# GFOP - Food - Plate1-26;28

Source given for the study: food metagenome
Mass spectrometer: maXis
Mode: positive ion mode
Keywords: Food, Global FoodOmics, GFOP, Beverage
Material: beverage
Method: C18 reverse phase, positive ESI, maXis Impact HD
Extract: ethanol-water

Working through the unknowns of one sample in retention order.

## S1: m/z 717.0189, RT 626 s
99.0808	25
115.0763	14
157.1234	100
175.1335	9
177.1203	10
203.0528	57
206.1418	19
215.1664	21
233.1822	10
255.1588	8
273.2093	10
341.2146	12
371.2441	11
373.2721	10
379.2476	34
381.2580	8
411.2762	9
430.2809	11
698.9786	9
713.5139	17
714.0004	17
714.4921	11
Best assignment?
Low-mass fragments fit 115.0763 C6H11O2+, 99.0808 C6H11O+.

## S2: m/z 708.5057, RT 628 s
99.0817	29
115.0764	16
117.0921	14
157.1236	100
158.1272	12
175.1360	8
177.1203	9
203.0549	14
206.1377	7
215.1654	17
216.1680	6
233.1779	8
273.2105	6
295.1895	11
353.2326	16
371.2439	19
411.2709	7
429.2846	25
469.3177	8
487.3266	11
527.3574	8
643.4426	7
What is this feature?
Low-mass fragments fit 117.0921 C6H13O2+, 115.0764 C6H11O2+.

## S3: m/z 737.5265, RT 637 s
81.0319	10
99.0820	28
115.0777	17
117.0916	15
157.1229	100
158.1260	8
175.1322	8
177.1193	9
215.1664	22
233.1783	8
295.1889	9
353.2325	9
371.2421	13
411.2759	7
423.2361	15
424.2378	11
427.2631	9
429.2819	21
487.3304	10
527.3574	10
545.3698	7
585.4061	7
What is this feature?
Low-mass fragments fit 157.1229 C9H17O2+, 117.0916 C6H13O2+.

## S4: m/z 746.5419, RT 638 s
99.0822	28
115.0789	11
117.0926	16
157.1228	100	C9H17O2+
158.1285	12
175.1331	13	C9H19O3+
177.1196	21
203.0550	24	C8H11O6+
206.1427	16
215.1654	62	C12H23O3+
231.0863	15	C10H15O6+
233.1766	14	C15H23NO+•
273.2070	15	C15H29O4+
341.2115	11	C22H29O3+
371.2441	18	C20H35O6+
417.2934	11
429.2841	11	C23H41O7+
439.2302	24
441.2482	14
727.9918	12
743.0090	13
743.5139	14
Which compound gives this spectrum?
Ion formula probably C40H76NO11+.

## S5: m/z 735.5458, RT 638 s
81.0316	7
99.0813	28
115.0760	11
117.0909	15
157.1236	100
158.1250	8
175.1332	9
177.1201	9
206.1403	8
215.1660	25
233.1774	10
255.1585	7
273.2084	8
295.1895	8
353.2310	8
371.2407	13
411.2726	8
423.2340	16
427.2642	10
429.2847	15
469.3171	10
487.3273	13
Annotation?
Low-mass fragments fit 115.0760 C6H11O2+, 99.0813 C6H11O+.

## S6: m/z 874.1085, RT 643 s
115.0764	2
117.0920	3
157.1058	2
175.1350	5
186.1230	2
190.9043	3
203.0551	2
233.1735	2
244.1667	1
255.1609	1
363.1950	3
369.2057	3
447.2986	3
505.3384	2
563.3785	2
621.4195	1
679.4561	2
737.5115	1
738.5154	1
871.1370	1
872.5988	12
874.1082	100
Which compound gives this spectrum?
Low-mass fragments fit 117.0920 C6H13O2+, 115.0764 C6H11O2+.

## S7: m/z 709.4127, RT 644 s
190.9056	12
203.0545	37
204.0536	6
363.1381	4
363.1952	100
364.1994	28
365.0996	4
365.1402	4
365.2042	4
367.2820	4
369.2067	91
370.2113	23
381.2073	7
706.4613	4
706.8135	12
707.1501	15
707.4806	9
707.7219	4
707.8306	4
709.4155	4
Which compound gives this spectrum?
Ranked ion formulas (unconfirmed): C36H62NaO12+ 0.09.

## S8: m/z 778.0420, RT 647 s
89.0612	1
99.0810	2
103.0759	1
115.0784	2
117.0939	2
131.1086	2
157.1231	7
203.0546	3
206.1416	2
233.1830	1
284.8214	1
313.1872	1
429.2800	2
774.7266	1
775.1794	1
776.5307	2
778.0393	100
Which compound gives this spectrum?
Low-mass fragments fit 157.1231 C9H17O2+, 103.0759 C5H11O2+, 99.0810 C6H11O+.

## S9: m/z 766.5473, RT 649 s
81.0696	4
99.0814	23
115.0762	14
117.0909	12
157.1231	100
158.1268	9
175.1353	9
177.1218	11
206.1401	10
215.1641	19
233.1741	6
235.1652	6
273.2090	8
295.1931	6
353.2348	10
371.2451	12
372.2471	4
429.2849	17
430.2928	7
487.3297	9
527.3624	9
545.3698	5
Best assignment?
Low-mass fragments fit 157.1231 C9H17O2+, 115.0762 C6H11O2+, 99.0814 C6H11O+.

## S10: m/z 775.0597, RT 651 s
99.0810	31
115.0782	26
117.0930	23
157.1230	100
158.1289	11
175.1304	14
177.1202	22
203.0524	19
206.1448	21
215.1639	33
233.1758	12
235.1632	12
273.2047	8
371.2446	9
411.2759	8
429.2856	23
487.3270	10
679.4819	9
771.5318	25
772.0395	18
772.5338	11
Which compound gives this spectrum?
Low-mass fragments fit 157.1230 C9H17O2+, 99.0810 C6H11O+.

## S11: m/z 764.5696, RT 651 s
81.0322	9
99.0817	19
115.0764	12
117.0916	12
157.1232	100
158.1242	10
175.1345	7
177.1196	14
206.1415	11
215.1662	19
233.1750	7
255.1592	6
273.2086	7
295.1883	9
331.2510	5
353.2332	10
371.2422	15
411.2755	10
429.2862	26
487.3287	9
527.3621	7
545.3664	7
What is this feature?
Low-mass fragments fit 157.1232 C9H17O2+, 117.0916 C6H13O2+, 115.0764 C6H11O2+.

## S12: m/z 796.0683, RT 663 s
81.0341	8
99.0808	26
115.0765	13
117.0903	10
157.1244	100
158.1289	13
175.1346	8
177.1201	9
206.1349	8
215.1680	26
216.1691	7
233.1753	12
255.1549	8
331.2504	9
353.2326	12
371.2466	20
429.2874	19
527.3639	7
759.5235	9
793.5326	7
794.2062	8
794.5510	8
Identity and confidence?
Low-mass fragments fit 99.0808 C6H11O+, 81.0341 C5H5O+.

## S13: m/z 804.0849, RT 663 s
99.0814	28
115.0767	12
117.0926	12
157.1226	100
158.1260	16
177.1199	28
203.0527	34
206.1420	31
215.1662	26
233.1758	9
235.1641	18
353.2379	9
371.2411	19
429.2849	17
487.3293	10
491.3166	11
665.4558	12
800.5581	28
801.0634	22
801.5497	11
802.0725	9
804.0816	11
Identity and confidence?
Low-mass fragments fit 157.1226 C9H17O2+, 99.0814 C6H11O+.

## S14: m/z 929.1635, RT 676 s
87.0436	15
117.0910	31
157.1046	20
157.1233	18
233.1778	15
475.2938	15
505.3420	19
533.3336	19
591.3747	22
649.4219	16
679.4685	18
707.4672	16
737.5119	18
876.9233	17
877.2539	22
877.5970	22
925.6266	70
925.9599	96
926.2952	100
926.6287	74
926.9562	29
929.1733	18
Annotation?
Low-mass fragments fit 157.1233 C9H17O2+, 87.0436 C4H7O2+.

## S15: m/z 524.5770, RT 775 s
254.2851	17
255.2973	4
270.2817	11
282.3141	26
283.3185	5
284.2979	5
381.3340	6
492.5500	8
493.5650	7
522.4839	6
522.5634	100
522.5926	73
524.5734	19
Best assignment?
Ion formula probably C35H74NO+.

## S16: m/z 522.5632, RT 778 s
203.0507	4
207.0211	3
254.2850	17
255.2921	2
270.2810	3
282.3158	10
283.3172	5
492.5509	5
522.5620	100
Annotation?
Mass differences fit CH2O to 492.5509. Ranked ion formulas (unconfirmed): C35H72NO+ 0.42.
